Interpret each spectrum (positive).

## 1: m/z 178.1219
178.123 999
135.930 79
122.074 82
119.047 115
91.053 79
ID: Ion formula C11H16NO+; adduct and structure open. A better scan would help confirm this. Elutes at 11.4 min.

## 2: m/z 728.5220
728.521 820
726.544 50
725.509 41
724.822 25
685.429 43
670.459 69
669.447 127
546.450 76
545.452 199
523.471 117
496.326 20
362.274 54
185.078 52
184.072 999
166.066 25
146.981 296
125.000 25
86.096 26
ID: Tentative composition C38H76NNaO8P+. Estimated probability 0.71. Elutes at 11.6 min.
Annotated peaks: 146.981 C2H5NaO4P+; 523.471 C33H63O4+; 669.447 C35H67NaO8P+ (loss of C3H9N); 728.521 C38H76NNaO8P+ (precursor)

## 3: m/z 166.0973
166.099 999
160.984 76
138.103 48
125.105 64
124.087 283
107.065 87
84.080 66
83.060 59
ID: Neutral losses: C2H2O to 124.087. By mass alone: 84.080 C5H10N+, 83.060 C4H7N2+. Elutes at 11.6 min.

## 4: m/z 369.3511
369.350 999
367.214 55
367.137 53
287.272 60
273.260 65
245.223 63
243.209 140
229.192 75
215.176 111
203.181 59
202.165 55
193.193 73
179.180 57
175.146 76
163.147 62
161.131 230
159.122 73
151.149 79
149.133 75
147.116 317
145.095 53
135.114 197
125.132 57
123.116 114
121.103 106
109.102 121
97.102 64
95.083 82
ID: Ion formula C27H45+; adduct and structure open. A better scan would help confirm this. Elutes at 11.6 min.

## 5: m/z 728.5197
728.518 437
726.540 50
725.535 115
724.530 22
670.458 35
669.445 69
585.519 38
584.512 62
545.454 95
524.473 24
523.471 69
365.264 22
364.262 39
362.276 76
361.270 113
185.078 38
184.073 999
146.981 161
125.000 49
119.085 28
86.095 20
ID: Likely formula C40H74NO8P ([M+H]+, ion C40H75NO8P+). Estimated probability 0.85. Elutes at 11.6 min.
Annotated peaks: 125.000 C2H6O4P+; 184.073 C5H15NO4P+; 361.270 C23H37O3+; 523.471 C33H63O4+; 545.454 C35H61O4+ (loss of C5H14NO4P); 584.512 C35H71NO3P+ (loss of C5H4O5); 669.445 C37H66O8P+ (loss of C3H9N); 728.518 C40H75NO8P+ (precursor)

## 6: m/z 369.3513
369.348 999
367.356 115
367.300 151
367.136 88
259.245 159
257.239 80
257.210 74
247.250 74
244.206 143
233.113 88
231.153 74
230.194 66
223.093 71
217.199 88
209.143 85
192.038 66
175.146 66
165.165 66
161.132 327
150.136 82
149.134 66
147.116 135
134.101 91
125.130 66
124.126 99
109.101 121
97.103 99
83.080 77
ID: Ion formula C27H45+; adduct and structure open. A better scan would help confirm this. Elutes at 11.7 min.

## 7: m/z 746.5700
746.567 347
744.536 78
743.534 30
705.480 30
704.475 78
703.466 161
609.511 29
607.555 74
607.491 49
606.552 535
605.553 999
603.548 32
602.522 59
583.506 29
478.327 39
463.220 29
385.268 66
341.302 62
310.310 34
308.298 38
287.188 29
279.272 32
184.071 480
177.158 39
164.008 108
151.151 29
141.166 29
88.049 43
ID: Ion formula C41H81NO8P+; adduct and structure open. Elutes at 11.7 min.

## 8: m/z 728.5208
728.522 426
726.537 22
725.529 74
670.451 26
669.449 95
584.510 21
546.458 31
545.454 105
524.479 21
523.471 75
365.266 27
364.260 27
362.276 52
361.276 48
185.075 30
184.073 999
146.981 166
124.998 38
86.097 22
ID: Tentative composition C38H76NNaO8P+. Likely class: Glycerophospholipids. Estimated probability 0.71. Elutes at 11.7 min.
Annotated peaks: 146.981 C2H5NaO4P+; 523.471 C33H63O4+; 728.522 C38H76NNaO8P+ (precursor)

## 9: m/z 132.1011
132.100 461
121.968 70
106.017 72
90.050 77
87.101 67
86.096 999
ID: Likely formula C6H13NO2 ([M+H]+, ion C6H14NO2+). Likely class: Carboxylic acids and derivatives. A better scan would help confirm this. Estimated probability 0.91. Elutes at 11.9 min.
Annotated peaks: 86.096 C5H12N+ (loss of CH2O2); 132.100 C6H14NO2+ (precursor)
Structure candidates for C6H13NO2 [M+H]+, most likely first: Leucine, CC(C)CC(N)C(=O)O 0.16; Isoleucine, CCC(C)C(N)C(=O)O 0.03; other 0.81

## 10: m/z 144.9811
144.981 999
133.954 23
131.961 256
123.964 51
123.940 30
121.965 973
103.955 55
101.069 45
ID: Likely inorganic or metal-containing ion. Estimated probability 0.80. Elutes at 11.9 min.

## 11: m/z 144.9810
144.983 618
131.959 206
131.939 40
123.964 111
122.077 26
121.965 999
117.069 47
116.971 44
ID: Likely inorganic or metal-containing ion. Estimated probability 0.80. Elutes at 11.9 min.

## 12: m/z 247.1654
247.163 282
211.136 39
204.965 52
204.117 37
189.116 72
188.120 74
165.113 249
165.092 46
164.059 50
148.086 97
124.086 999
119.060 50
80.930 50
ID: Tentative composition C12H19N6+. Estimated probability 0.74. Elutes at 11.9 min.
Annotated peaks: 119.060 C7H7N2+ (loss of C5H12N4); 124.086 C6H10N3+ (loss of C6H9N3); 148.086 C8H10N3+ (loss of C4H9N3); 165.113 C8H13N4+ (loss of C4H6N2); 247.163 C12H19N6+ (precursor)

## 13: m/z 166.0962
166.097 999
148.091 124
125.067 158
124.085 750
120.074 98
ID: Tentative composition C8H12N3O+. A better scan would help confirm this. Elutes at 11.9 min.

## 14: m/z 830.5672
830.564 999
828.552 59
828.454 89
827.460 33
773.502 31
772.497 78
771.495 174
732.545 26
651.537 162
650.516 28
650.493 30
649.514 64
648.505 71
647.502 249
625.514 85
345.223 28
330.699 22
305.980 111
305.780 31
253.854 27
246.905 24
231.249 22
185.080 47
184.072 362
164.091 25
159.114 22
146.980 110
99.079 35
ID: Tentative composition C48H81NO8P+. Likely class: Glycerophospholipids. Estimated probability 0.58. Elutes at 12.0 min.
Annotated peaks: 164.091 C6H14NO4+; 184.072 C5H15NO4P+; 185.080 C9H13O4+; 647.502 C43H67O4+ (loss of C5H14NO4P); 732.545 C47H75NO3P+ (loss of CH6O5); 771.495 C45H72O8P+ (loss of C3H9N); 830.564 C48H81NO8P+ (precursor)

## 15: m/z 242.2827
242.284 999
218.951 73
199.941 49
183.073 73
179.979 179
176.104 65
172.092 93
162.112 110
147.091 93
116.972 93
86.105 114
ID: Tentative composition C16H36N+. A better scan would help confirm this. Elutes at 12.0 min.

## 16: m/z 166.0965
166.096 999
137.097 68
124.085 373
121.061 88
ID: Likely formula C8H11N3O ([M+H]+, ion C8H12N3O+). A better scan would help confirm this. Estimated probability 0.79. Elutes at 12.0 min.
Annotated peaks: 124.085 C6H10N3+ (loss of C2H2O); 166.096 C8H12N3O+ (precursor)

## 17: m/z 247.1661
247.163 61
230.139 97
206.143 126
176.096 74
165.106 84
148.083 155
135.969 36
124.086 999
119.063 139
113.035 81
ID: Tentative composition C12H19N6+. A better scan would help confirm this. Estimated probability 0.73. Elutes at 12.0 min.
Annotated peaks: 124.086 C6H10N3+ (loss of C6H9N3); 230.139 C12H16N5+ (loss of NH3); 247.163 C12H19N6+ (precursor)

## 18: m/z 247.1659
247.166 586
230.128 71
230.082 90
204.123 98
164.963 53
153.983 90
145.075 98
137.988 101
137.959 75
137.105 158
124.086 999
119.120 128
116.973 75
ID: Ion formula C12H19N6+; adduct and structure open. A better scan would help confirm this. Estimated probability 0.97. Elutes at 12.0 min.
Annotated peaks: 124.086 C6H10N3+ (loss of C6H9N3); 145.075 C9H9N2+ (loss of C3H10N4); 204.123 C10H14N5+ (loss of C2H5N); 247.166 C12H19N6+ (precursor)

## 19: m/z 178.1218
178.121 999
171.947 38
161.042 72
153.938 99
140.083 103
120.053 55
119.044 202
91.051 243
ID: Ion formula C11H16NO+; adduct and structure open. A better scan would help confirm this. Elutes at 12.0 min.

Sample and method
Organism: Mus musculus
Mass spectrometer: Bruker impact HD (Q-TOF)
Time: embryonic day 15.5
Title: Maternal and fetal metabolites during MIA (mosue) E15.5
Keywords: pregnancy, microbiome, fetomaternal, E15.5
MassIVE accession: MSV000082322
